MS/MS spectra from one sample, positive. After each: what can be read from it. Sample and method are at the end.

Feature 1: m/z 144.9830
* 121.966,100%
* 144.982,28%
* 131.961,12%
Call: Tentative composition C5H2N2NaS+. This spectrum alone may not be enough to confirm it. Some main peaks are unassigned, so the spectrum may be mixed. Elutes at 627 s.

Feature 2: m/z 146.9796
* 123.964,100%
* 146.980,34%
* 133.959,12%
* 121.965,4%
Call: Reads as inorganic or metal-containing ion. Elutes at 610 s.

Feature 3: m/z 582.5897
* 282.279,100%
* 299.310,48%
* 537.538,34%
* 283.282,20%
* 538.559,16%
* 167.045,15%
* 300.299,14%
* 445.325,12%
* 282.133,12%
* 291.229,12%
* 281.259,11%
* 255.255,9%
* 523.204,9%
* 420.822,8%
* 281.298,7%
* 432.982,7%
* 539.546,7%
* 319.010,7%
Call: Tentative composition C36H76N3O2+. A better scan would help confirm this. Elutes at 631 s.

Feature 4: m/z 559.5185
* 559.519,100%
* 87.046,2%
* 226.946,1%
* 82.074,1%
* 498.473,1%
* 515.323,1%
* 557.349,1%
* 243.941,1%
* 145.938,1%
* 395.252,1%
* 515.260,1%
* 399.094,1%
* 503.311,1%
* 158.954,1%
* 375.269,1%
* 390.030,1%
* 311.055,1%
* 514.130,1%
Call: Tentative composition C34H68N2NaO2+. This ion alone may not settle the call. Elutes at 628 s.

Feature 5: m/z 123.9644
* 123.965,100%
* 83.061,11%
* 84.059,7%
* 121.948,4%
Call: Reads as inorganic or metal-containing ion. A better scan would help confirm this. Elutes at 617 s.

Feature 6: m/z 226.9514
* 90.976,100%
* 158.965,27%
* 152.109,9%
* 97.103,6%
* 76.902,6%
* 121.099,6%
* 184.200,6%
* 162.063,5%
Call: Probably not a sample metabolite as such: salt cluster ion, C3HO4F3Na3+. Elutes at 611 s.

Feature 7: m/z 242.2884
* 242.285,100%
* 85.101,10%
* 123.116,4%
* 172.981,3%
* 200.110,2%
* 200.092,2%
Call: Formula: undetermined. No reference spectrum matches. Elutes at 594 s.

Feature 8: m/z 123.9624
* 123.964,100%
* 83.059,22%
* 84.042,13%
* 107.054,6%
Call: Reads as inorganic or metal-containing ion. A better scan would help confirm this. Elutes at 611 s.

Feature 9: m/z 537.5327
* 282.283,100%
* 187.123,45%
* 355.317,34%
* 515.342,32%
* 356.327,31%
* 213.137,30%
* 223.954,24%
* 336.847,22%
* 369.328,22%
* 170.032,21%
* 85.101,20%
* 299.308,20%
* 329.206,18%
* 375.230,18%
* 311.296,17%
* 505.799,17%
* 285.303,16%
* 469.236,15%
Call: Tentative composition C34H69N2O2+. A better scan would help confirm this. Elutes at 625 s.

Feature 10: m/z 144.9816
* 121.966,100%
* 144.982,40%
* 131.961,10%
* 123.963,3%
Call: Reads as inorganic or metal-containing ion. Elutes at 597 s.

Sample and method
Mass spectrometer: maXis
Study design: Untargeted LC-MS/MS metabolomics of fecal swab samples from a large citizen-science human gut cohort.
This injection: run type: blank
Title: AmericanGut3K dataset
